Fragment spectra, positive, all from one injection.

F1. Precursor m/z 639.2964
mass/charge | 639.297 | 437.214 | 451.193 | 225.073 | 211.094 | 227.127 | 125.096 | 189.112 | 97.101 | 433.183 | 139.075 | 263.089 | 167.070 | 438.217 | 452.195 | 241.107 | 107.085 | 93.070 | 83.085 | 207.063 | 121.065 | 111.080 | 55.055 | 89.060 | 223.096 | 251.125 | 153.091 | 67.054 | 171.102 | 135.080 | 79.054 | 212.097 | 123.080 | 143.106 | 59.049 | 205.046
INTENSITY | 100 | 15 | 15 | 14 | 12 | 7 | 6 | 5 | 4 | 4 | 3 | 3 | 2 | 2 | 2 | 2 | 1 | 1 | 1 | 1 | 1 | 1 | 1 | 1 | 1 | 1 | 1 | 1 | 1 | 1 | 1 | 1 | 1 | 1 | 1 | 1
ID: Tentative composition C30H48NaO13+. It comes off at 5.3 min.
Assigned peaks: 55.055 C4H7+; 59.049 C3H7O+; 67.054 C5H7+; 79.054 C6H7+; 83.085 C6H11+; 89.060 C4H9O2+; 93.070 C7H9+; 97.101 C7H13+; 107.085 C8H11+; 111.080 C7H11O+; 121.065 C8H9O+; 123.080 C8H11O+; 125.096 C8H13O+; 135.080 C9H11O+; 139.075 C8H11O2+; 143.106 C8H15O2+; 153.091 C9H13O2+; 167.070 C9H11O3+; 171.102 C9H15O3+; 189.112 C9H17O4+; 205.046 C9H10NaO4+; 207.063 C9H12NaO4+; 211.094 C9H16NaO4+; 223.096 C12H15O4+; 225.073 C9H14NaO5+; 227.127 C12H19O4+; 241.107 C12H17O5+; 251.125 C12H20NaO4+; 263.089 C12H16NaO5+; 433.183 C21H30NaO8+; 437.214 C21H34NaO8+; 451.193 C21H32NaO9+; 639.297 C30H48NaO13+ (precursor)

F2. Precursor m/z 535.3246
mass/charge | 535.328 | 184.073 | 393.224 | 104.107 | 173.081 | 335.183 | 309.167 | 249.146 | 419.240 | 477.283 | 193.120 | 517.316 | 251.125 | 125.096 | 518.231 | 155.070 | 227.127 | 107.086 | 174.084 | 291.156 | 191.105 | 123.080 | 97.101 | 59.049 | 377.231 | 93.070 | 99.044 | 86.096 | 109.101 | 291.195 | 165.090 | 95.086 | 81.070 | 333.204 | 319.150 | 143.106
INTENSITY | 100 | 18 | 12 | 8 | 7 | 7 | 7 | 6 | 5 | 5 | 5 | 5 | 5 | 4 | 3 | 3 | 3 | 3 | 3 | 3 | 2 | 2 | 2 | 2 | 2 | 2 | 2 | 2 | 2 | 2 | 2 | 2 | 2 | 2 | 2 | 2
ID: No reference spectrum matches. No confident formula. Fragments with one fitting formula: 173.081 C8H13O4+, 155.070 C8H11O3+, 143.106 C8H15O2+, 125.096 C8H13O+, 123.080 C8H11O+, 109.101 C8H13+, 107.086 C8H11+, 104.107 C5H14NO+, 99.044 C5H7O2+, 97.101 C7H13+, 95.086 C7H11+, 93.070 C7H9+, 86.096 C5H12N+, 81.070 C6H9+, 59.049 C3H7O+. It comes off at 5.3 min.

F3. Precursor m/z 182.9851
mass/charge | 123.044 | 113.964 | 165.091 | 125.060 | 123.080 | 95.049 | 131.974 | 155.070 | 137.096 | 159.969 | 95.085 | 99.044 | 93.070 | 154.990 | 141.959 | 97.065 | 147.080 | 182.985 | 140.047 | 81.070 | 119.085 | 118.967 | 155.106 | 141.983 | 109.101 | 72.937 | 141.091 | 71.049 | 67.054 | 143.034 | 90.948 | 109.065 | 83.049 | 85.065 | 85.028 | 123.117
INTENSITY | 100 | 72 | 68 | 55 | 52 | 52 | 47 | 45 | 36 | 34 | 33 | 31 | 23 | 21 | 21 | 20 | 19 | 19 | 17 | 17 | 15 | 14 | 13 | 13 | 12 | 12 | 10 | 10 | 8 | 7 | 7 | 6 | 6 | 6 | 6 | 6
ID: Probably not a sample metabolite as such: iron adduct ion, FeC5H7N2O2+. A better scan would help confirm this. Estimated probability 0.92. It comes off at 5.3 min.

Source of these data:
Source given for the study: built environment
Instrument: Q Exactive
Run details: material: metal surface swab; method: C18 positive ESI Q Exactive Plus; surface location: garbage_can; setting: research building; extract: 50% ethanol
Dataset: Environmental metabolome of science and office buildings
